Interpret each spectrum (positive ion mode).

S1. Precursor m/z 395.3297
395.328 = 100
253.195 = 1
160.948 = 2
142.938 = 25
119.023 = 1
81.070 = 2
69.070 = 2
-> Fragments with one fitting formula: 81.070 C6H9+, 69.070 C5H9+. Retention time: 12.6 min.

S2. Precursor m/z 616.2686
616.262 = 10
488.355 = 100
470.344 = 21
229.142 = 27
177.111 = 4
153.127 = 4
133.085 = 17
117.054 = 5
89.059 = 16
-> Fragments with one fitting formula: 133.085 C6H13O3+, 89.059 C4H9O2+. Possible markers: 133.085 (polyethylene glycol unit), 89.059 (polyethylene glycol unit). Retention time: 8.1 min.

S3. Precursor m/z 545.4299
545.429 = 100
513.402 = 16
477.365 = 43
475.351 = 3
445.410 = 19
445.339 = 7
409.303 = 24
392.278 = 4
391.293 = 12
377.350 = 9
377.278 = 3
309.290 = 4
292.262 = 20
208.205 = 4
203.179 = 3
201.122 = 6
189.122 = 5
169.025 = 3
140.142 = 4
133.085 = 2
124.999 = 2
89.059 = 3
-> C33H57N2O4+; most likely C33H56N2O4 as [M+H]+. No structure assigned. Confidence 0.85. Retention time: 8.5 min.
Assigned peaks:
- m/z 140.142 C9H18N+
- m/z 189.122 C8H17N2O3+
- m/z 201.122 C9H17N2O3+
- m/z 203.179 C15H23+
- m/z 208.205 C14H26N+
- m/z 292.262 C19H34NO+
- m/z 377.278 C22H37N2O3+
- m/z 377.350 C24H45N2O+
- m/z 391.293 C23H39N2O3+
- m/z 392.278 C23H38NO4+
- m/z 409.303 C23H41N2O4+
- m/z 445.339 C27H45N2O3+
- m/z 445.410 C29H53N2O+
- m/z 475.351 C28H47N2O4+ loss of C5H10
- m/z 477.365 C28H49N2O4+ loss of C5H8
- m/z 513.402 C32H53N2O3+ loss of CH4O
- m/z 545.429 precursor

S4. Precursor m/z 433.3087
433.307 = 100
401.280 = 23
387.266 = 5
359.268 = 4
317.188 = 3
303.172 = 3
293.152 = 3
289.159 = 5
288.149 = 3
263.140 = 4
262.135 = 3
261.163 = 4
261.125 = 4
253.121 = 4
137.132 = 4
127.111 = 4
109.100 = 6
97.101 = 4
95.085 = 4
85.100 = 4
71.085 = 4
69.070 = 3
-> Tentative composition C30H41O2+. Confidence 0.65. Retention time: 11.2 min.
Assigned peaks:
- m/z 69.070 C5H9+
- m/z 71.085 C5H11+
- m/z 85.100 C6H13+
- m/z 95.085 C7H11+
- m/z 97.101 C7H13+
- m/z 109.100 C8H13+
- m/z 127.111 C8H15O+
- m/z 137.132 C10H17+
- m/z 261.125 C19H17O+
- m/z 261.163 C20H21+
- m/z 263.140 C19H19O+
- m/z 288.149 C21H20O+•
- m/z 293.152 C20H21O2+
- m/z 303.172 C22H23O+
- m/z 317.188 C23H25O+
- m/z 387.266 C28H35O+ loss of C2H6O
- m/z 401.280 C29H37O+ loss of CH4O
- m/z 433.307 precursor

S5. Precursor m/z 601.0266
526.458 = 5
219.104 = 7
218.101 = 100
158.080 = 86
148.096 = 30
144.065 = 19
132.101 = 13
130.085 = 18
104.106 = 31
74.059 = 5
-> Fragments with one fitting formula: 158.080 C7H12NO3+, 148.096 C6H14NO3+, 144.065 C6H10NO3+, 132.101 C6H14NO2+, 130.085 C6H12NO2+, 104.106 C5H14NO+. Possible markers: 104.106 (choline). Retention time: 9.5 min.

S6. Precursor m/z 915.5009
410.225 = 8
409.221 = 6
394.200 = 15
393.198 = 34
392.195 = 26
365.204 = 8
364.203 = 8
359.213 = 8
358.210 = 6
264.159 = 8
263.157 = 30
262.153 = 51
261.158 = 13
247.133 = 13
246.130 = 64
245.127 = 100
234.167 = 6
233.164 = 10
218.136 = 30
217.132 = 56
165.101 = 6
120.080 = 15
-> Fragments with one fitting formula: 165.101 C9H13N2O+, 120.080 C8H10N+. Retention time: 6.9 min.

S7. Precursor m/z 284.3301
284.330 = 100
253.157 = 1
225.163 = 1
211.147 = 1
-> Tentative composition C19H42N+. Retention time: 9.3 min.

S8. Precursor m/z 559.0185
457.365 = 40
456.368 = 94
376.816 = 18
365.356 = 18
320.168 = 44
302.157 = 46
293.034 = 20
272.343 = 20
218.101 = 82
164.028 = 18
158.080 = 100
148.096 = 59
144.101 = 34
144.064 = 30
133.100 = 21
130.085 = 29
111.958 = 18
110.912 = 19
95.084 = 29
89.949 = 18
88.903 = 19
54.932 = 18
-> Fragments with one fitting formula: 158.080 C7H12NO3+, 148.096 C6H14NO3+, 144.101 C7H14NO2+, 144.064 C6H10NO3+, 133.100 C10H13+, 130.085 C6H12NO2+, 95.084 C7H11+. Retention time: 9.4 min.

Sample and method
Source given for the study: environmental samples
Acquired on: LTQ Orbitrap Elite
Material: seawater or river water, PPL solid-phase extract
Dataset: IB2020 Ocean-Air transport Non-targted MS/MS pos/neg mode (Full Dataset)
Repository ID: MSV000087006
